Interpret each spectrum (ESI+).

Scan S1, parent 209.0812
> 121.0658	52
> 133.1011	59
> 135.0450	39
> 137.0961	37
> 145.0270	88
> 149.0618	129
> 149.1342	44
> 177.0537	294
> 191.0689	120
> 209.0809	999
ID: Ion formula C11H13O4+; adduct and structure open. A better scan would help confirm this. Retention 2.9 min.

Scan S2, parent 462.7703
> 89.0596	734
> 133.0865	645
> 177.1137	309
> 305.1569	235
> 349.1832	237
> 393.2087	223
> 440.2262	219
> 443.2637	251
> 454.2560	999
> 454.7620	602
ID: Fragments with one fitting formula: 133.0865 C6H13O3+, 89.0596 C4H9O2+. No formula scored well. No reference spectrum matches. Retention 3.1 min.

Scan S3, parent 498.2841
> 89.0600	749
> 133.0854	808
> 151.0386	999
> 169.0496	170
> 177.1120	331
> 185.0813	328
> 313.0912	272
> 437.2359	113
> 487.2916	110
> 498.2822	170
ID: Ion formula probably C29H40NO6+. A better scan would help confirm this. Retention 3.2 min.
Fragment ions: 151.0386 C8H7O3+; 169.0496 C8H9O4+; 185.0813 C9H13O4+; 498.2822 precursor

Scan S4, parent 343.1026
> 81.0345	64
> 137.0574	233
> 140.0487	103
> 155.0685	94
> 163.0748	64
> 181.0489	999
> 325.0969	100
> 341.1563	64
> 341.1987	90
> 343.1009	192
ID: Ion C15H19O9+, likely [M+H]+ of C15H18O9; structure open. Retention 3.1 min.
Fragment ions: 163.0748 C10H11O2+; 181.0489 C9H9O4+; 343.1009 precursor

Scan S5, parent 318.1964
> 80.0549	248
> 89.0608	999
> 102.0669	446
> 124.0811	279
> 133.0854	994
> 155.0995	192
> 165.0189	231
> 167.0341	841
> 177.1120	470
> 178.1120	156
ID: No formula scored well. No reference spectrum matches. Retention 2.9 min.

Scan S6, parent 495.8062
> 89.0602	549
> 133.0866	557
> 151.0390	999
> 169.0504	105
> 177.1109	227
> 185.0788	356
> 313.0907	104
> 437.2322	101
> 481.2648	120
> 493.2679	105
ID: Fragments with one fitting formula: 133.0866 C6H13O3+, 89.0602 C4H9O2+. No formula scored well. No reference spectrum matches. Retention 3.2 min.

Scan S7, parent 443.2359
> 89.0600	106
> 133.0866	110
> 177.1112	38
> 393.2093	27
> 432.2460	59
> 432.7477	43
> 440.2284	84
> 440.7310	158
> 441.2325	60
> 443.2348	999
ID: Fragments with one fitting formula: 133.0866 C6H13O3+, 89.0600 C4H9O2+. No formula scored well. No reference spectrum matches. Retention 3.0 min.

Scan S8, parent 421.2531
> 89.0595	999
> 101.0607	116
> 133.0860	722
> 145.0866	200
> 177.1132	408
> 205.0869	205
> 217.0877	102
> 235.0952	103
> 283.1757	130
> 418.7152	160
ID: Fragments with one fitting formula: 145.0866 C7H13O3+, 133.0860 C6H13O3+, 89.0595 C4H9O2+. No formula scored well. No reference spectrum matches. Retention 3.0 min.

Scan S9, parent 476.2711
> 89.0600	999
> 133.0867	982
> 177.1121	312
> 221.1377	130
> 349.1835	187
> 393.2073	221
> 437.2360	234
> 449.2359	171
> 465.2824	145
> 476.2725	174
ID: Fragments with one fitting formula: 133.0867 C6H13O3+, 89.0600 C4H9O2+. No formula scored well. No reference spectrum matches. Retention 3.1 min.

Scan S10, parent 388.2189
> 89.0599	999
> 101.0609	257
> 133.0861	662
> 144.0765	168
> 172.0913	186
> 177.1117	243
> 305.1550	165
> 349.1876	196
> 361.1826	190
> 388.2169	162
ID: Fragments with one fitting formula: 144.0765 C5H10N3O2+, 133.0861 C6H13O3+, 89.0599 C4H9O2+. No formula scored well. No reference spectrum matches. Retention 2.9 min.

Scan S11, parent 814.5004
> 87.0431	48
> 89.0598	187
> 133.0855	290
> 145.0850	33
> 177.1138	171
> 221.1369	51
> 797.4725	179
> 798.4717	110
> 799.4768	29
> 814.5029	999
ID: Ion formula probably C35H76NO19+. A better scan would help confirm this. Retention 2.9 min.
Fragment ions: 87.0431 C4H7O2+; 89.0598 C4H9O2+; 133.0855 C6H13O3+; 145.0850 C7H13O3+; 797.4725 C35H73O19+; 798.4717 C34H72NO19+; 814.5029 precursor

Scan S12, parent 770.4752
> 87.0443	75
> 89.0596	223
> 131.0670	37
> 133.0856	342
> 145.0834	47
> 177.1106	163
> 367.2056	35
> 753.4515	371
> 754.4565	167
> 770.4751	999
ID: Ion formula probably C33H72NO18+. Retention 2.9 min.

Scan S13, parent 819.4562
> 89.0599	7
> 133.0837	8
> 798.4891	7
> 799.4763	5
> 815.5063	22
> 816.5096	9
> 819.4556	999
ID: Ion formula probably C35H72NaO19+. Another ion of the same compound would help confirm this. Retention 3.0 min.

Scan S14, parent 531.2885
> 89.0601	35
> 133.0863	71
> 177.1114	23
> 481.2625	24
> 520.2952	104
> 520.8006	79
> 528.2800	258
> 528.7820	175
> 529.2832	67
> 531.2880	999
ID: Fragments with one fitting formula: 133.0863 C6H13O3+, 89.0601 C4H9O2+. No formula scored well. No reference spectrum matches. Retention 3.2 min.

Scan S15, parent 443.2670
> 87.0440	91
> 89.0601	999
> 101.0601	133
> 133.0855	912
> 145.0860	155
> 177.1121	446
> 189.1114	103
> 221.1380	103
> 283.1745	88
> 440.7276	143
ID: Fragments with one fitting formula: 145.0860 C7H13O3+, 101.0601 C5H9O2+, 89.0601 C4H9O2+, 87.0440 C4H7O2+. No formula scored well. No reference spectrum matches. Retention 3.0 min.

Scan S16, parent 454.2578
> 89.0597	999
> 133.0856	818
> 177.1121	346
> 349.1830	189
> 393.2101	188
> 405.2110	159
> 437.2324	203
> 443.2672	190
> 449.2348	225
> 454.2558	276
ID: Neutral losses: NH3 to 437.2324. Fragments with one fitting formula: 89.0597 C4H9O2+. No formula scored well. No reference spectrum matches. Retention 3.0 min.

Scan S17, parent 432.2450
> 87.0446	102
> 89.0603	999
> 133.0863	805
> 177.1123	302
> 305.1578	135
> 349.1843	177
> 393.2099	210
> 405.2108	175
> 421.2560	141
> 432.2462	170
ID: Fragments with one fitting formula: 133.0863 C6H13O3+, 89.0603 C4H9O2+, 87.0446 C4H7O2+. No formula scored well. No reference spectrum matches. Retention 3.0 min.

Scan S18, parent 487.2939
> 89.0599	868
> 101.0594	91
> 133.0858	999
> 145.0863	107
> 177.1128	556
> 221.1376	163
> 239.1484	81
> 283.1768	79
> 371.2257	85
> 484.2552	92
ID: Fragments with one fitting formula: 145.0863 C7H13O3+, 133.0858 C6H13O3+, 89.0599 C4H9O2+. No formula scored well. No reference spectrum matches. Retention 3.1 min.

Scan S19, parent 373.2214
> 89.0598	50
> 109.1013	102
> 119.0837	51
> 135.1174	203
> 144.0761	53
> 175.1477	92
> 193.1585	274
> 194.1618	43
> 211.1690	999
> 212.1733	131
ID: [M+H]+ of C19H32O7; a weak lead is CC1=C(CCC(C)OC2OC(CO)C(O)C(O)C2O)C(C)(C)CC(=O)C1 or something close to it. Class: Fatty Acyls. Retention 3.0 min.
Fragment ions: 89.0598 C4H9O2+; 109.1013 C8H13+; 135.1174 C10H15+; 175.1477 C13H19+; 193.1585 C13H21O+; 211.1690 C13H23O2+
Candidates for C19H32O7 [M+H]+, with the chance of each: CC1=C(CCC(C)OC2OC(CO)C(O)C(O)C2O)C(C)(C)CC(=O)C1 (0.55); none of these (0.45)

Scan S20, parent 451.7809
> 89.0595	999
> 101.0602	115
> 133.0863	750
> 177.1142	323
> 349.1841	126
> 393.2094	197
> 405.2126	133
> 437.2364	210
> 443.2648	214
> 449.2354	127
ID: Fragments with one fitting formula: 133.0863 C6H13O3+, 101.0602 C5H9O2+, 89.0595 C4H9O2+. No formula scored well. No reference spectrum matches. Retention 3.1 min.

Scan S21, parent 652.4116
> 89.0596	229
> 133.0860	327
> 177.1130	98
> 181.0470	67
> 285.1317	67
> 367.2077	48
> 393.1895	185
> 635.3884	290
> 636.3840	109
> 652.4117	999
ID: Ion formula C28H62NO15+; adduct and structure open. A better scan would help confirm this. Retention 2.9 min.

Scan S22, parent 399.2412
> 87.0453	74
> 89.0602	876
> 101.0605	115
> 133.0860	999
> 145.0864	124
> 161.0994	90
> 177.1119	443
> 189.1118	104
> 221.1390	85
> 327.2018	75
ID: Fragments with one fitting formula: 145.0864 C7H13O3+, 133.0860 C6H13O3+, 89.0602 C4H9O2+. Tentative formulas, best first: C18H39O7S+, score 0.09. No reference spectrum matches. Retention 3.0 min.

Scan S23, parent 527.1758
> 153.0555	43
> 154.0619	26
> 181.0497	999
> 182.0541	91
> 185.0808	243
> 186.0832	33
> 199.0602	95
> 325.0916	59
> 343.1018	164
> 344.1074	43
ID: [M+H]+ of C24H30O13; a weak lead is COc1cc(C(=O)OCC2OC(Oc3cc(OC)c(OC)c(OC)c3)C(O)C(O)C2O)cc(OC)c1O or something close to it. Retention 3.1 min.
Fragment ions: 153.0555 C8H9O3+; 181.0497 C9H9O4+; 185.0808 C9H13O4+; 199.0602 C9H11O5+; 325.0916 C15H17O8+; 343.1018 C15H19O9+
Candidates for C24H30O13 [M+H]+, with the chance of each: COc1cc(C(=O)OCC2OC(Oc3cc(OC)c(OC)c(OC)c3)C(O)C(O)C2O)cc(OC)c1O (0.12); COc1cc(OC)c(OC2OC(COC(=O)c3cc(OC)c(O)c(OC)c3)C(O)C(O)C2O)c(OC)c1 (in silico) (0.04); none of these (0.84)

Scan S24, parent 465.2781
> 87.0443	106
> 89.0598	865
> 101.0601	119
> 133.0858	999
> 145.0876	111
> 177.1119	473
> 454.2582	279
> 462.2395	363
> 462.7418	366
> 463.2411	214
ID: Fragments with one fitting formula: 133.0858 C6H13O3+, 101.0601 C5H9O2+, 89.0598 C4H9O2+, 87.0443 C4H7O2+. No formula scored well. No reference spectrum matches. Retention 3.1 min.

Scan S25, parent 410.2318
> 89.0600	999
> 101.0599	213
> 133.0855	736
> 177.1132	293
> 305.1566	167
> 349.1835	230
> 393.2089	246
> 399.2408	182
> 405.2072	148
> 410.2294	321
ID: Fragments with one fitting formula: 101.0599 C5H9O2+, 89.0600 C4H9O2+. No formula scored well. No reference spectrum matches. Retention 3.0 min.

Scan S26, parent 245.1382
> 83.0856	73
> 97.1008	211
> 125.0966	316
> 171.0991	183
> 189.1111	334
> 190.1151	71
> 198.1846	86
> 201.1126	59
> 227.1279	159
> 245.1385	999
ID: Ion formula C12H21O5+; adduct and structure open. Retention 2.8 min.

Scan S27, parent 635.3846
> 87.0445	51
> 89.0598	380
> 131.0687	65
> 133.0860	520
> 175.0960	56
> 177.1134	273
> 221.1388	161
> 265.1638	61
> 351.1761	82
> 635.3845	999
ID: [M+H]+ of C28H58O15; best candidate, uncertain: HO-PEG14-OH, OCCOCCOCCOCCOCCOCCOCCOCCOCCOCCOCCOCCOCCOCCO. Retention 2.9 min.
Fragment ions: 87.0445 C4H7O2+; 89.0598 C4H9O2+; 133.0860 C6H13O3+; 175.0960 C8H15O4+; 221.1388 C10H21O5+; 265.1638 C12H25O6+; 635.3845 precursor
Candidates for C28H58O15 [M+H]+, with the chance of each: HO-PEG14-OH, OCCOCCOCCOCCOCCOCCOCCOCCOCCOCCOCCOCCOCCOCCO (0.65); none of these (0.35)

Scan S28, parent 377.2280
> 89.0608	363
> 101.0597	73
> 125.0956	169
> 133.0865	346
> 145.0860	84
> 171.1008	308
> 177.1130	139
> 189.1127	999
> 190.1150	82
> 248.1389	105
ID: Fragments with one fitting formula: 145.0860 C7H13O3+, 133.0865 C6H13O3+, 101.0597 C5H9O2+. No formula scored well. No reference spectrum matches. Retention 2.9 min.

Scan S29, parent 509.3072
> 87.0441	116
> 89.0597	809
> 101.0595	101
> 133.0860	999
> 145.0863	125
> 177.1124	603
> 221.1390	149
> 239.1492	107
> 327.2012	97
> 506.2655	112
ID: Fragments with one fitting formula: 145.0863 C7H13O3+, 133.0860 C6H13O3+, 101.0595 C5H9O2+, 89.0597 C4H9O2+, 87.0441 C4H7O2+. Tentative formulas, best first: C23H45N2O10+, score 0.19. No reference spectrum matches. Retention 3.2 min.

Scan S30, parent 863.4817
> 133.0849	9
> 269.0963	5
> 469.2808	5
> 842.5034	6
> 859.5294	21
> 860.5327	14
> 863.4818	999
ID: Ion formula probably C37H76NaO20+. Another ion of the same compound would help confirm this. Retention 3.0 min.

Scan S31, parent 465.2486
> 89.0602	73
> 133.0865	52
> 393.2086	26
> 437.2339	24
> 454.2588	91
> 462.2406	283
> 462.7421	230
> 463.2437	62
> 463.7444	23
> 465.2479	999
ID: Fragments with one fitting formula: 133.0865 C6H13O3+, 89.0602 C4H9O2+. No formula scored well. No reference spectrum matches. Retention 3.0 min.

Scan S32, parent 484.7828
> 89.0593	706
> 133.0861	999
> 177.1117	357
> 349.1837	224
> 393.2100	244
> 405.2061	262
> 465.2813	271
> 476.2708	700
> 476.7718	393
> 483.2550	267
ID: Fragments with one fitting formula: 133.0861 C6H13O3+, 89.0593 C4H9O2+. No formula scored well. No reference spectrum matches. Retention 3.1 min.

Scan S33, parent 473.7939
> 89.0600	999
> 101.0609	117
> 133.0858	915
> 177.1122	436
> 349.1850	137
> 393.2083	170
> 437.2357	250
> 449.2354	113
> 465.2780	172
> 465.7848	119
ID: Fragments with one fitting formula: 133.0858 C6H13O3+, 89.0600 C4H9O2+. No formula scored well. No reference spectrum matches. Retention 3.1 min.

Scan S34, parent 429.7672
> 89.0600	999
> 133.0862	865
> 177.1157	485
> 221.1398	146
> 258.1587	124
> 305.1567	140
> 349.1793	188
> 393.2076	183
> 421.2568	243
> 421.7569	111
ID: Fragments with one fitting formula: 133.0862 C6H13O3+, 89.0600 C4H9O2+. No formula scored well. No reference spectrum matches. Retention 3.0 min.
